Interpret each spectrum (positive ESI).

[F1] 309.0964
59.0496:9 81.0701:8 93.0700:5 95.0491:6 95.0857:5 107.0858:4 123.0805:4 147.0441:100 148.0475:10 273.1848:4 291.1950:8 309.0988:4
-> Mass differences fit C6H10O5 to 147.0441. Tentative composition C15H17O7+. Confidence 0.62. tR 2.9 min.

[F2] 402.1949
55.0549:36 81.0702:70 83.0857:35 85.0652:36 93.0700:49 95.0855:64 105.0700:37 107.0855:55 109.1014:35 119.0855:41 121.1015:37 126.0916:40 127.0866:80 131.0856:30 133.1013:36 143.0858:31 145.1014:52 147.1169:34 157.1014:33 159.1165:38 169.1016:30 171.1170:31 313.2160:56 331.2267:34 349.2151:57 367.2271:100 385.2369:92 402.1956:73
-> Low-mass fragments fit 159.1165 C12H15+, 145.1014 C11H13+, 119.0855 C9H11+, 107.0855 C8H11+, 105.0700 C8H9+, 95.0855 C7H11+, 93.0700 C7H9+, 81.0702 C6H9+. No confident formula. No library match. tR 2.9 min.

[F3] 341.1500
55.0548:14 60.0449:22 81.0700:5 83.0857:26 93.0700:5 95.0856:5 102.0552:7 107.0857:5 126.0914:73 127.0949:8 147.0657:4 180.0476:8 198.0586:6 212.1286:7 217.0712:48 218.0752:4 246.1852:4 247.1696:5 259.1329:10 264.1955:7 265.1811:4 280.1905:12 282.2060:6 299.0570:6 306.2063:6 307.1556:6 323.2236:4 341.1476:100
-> Tentative composition C17H22N2NaO4+. This ion alone may not settle the call. Confidence 0.73. tR 3.0 min.

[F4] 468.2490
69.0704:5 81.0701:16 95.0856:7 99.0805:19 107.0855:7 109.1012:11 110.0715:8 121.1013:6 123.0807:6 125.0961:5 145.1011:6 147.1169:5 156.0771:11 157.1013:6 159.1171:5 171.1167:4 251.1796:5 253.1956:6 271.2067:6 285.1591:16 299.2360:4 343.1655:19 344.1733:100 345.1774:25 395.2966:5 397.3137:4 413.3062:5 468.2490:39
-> Low-mass fragments fit 159.1171 C12H15+, 157.1013 C12H13+, 147.1169 C11H15+, 145.1011 C11H13+, 109.1012 C8H13+, 107.0855 C8H11+, 95.0856 C7H11+, 81.0701 C6H9+. Candidate ion formulas, none certain: C26H34N3O5+, score 0.19. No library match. tR 3.0 min.

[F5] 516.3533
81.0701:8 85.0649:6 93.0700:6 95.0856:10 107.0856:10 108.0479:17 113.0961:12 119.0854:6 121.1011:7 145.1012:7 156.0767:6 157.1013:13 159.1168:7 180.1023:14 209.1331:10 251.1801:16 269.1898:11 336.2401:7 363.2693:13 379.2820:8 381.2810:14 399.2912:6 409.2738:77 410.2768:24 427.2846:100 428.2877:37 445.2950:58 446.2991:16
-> Ion C27H50NO8+, likely [M+NH4]+ of C27H46O8; structure open. Class: Steroids and steroid derivatives. Confidence 0.85. tR 2.9 min.

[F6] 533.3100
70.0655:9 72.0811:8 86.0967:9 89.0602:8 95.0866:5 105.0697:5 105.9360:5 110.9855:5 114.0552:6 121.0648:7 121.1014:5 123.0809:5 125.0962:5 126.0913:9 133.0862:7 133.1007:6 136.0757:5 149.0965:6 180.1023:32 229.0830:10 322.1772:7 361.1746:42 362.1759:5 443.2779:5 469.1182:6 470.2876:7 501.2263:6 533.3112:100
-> Low-mass fragments fit 114.0552 C5H8NO2+, 105.0697 C8H9+, 95.0866 C7H11+, 89.0602 C4H9O2+, 86.0967 C5H12N+, 72.0811 C4H10N+, 70.0655 C4H8N+. No confident formula. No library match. tR 2.9 min.

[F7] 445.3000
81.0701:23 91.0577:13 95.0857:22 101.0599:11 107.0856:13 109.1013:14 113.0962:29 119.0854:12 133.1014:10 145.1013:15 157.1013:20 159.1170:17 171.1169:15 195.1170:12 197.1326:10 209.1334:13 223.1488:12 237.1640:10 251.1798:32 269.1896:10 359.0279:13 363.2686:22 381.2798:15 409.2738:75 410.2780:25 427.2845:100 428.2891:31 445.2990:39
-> Low-mass fragments fit 171.1169 C13H15+, 159.1170 C12H15+, 157.1013 C12H13+, 145.1013 C11H13+, 109.1013 C8H13+, 107.0856 C8H11+, 95.0857 C7H11+, 81.0701 C6H9+. No confident formula. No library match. tR 2.9 min.

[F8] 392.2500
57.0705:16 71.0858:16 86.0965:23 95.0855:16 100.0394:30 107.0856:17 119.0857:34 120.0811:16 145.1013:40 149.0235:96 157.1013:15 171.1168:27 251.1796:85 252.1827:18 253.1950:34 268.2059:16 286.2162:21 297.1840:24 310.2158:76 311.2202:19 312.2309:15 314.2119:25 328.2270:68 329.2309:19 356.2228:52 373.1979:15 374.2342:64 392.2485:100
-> Low-mass fragments fit 171.1168 C13H15+, 145.1013 C11H13+, 120.0811 C8H10N+, 119.0857 C9H11+, 107.0856 C8H11+, 100.0394 C4H6NO2+, 95.0855 C7H11+, 86.0965 C5H12N+. No confident formula. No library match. tR 2.9 min.

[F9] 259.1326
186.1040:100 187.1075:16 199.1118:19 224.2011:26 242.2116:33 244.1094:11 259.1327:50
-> Mass differences fit C2H4O2 to 199.1118. Ion C16H19O3+, likely [M+H]+ of C16H18O3; structure open. Confidence 0.76. tR 3.0 min.

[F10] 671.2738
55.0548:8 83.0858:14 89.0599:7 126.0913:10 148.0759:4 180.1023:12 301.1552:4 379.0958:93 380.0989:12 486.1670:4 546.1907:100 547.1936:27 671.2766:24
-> Low-mass fragments fit 89.0599 C4H9O2+, 83.0858 C6H11+, 55.0548 C4H7+. No confident formula. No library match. tR 3.0 min.

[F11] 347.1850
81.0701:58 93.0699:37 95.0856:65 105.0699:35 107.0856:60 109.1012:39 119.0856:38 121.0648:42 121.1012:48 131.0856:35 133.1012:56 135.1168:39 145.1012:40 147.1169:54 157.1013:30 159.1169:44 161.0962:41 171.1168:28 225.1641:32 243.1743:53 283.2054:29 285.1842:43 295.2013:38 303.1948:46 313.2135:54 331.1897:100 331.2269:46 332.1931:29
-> Mass differences fit CO2 to 303.1948. Tentative composition C20H27O5+. Confidence 0.80. tR 3.0 min.

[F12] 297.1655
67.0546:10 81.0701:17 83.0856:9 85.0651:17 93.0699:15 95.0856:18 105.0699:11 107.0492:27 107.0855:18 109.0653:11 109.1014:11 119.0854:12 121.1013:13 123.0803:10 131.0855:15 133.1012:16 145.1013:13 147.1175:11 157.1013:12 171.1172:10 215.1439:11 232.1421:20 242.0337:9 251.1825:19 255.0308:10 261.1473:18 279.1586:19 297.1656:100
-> Tentative composition C14H26NaO5+. This scan alone may not settle the call. Confidence 0.53. tR 3.0 min.

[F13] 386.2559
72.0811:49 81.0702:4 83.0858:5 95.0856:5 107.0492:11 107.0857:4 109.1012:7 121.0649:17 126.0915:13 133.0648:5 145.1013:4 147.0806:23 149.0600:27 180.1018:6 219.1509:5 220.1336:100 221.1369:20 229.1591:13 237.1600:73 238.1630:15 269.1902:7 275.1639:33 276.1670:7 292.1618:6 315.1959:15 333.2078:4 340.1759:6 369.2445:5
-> Tentative composition C20H36NO6+. This scan alone may not settle the call. tR 2.9 min.

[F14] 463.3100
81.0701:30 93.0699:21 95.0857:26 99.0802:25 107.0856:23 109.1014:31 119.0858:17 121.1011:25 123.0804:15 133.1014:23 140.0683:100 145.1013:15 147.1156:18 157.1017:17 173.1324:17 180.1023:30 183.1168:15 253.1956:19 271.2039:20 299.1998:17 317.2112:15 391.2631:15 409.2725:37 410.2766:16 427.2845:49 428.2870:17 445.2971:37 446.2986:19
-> Tentative composition C27H43O6+. Confidence 0.83. tR 2.9 min.

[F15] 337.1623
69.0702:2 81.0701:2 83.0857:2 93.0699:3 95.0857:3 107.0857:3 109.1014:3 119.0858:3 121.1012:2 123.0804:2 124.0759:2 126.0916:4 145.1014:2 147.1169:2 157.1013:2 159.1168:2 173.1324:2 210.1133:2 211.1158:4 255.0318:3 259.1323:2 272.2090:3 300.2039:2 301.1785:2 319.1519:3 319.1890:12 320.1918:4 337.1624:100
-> Mass differences fit H2O to 319.1519. Ion C16H26NaO6+, likely [M+Na]+ of C16H26O6; structure open. This scan alone may not settle the call. Confidence 0.87. tR 3.0 min.

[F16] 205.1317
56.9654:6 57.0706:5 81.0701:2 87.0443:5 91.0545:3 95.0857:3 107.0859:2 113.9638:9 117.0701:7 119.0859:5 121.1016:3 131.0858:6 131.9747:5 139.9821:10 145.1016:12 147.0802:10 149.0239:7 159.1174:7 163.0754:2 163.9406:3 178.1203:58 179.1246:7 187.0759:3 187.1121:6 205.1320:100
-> Mass differences fit HCN to 178.1203. Ion formula C10H18N2NaO+; adduct and structure open. This scan alone may not settle the call. tR 2.9 min.

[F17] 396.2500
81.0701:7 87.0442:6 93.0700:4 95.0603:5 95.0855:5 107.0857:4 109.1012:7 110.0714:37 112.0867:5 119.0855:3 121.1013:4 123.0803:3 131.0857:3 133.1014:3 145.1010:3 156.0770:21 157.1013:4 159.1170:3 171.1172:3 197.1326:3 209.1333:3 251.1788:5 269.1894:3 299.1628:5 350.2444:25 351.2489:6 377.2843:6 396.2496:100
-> Mass differences fit CH2O2 to 350.2444. Ion C20H34N3O5+, likely [M+H]+ of C20H33N3O5; structure open. Class: Carboxylic acids and derivatives. Confidence 0.90. tR 2.9 min.
Chance of each structure for C20H33N3O5 [M+H]+: O=C(O)CCCCCCCCCCCCC(=O)NC(Cc1cnc[nH]1)C(=O)O (in silico) (15%); CCCCCCCCCCOC(=O)CCC(=O)NC(Cc1cnc[nH]1)C(=O)O (in silico) (3%); other (82%)

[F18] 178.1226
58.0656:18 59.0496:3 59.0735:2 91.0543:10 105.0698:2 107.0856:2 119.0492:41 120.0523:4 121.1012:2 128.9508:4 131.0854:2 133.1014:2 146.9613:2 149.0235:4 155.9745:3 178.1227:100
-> Mass differences fit C3H9N to 119.0492. Tentatively trimethyl(phenacyl)azanium, C[N+](C)(C)CC(=O)c1ccccc1 (C11H16NO, [M]+). Confidence 0.61. tR 3.0 min.
Chance of each structure for C11H16NO [M]+: trimethyl(phenacyl)azanium, C[N+](C)(C)CC(=O)c1ccccc1 (61%); other (39%)

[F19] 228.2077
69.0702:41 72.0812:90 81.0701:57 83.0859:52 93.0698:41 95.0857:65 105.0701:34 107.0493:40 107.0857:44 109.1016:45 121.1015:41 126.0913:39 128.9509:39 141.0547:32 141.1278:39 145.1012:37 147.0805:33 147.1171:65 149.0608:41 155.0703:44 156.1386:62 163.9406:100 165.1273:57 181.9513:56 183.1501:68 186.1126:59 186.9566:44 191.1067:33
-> Mass differences fit C2H7N to 183.1501. Tentative composition C12H26N3O+. This scan alone may not settle the call. Confidence 0.85. tR 2.9 min.

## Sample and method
Species: Rattus norvegicus
MS platform: Q Exactive
Study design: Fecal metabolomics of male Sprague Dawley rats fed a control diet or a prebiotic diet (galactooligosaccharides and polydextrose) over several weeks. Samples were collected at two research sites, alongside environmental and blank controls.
This injection: material: feces
Project: ONR RatStudy
Tags: Sleep Deprivation
Accession: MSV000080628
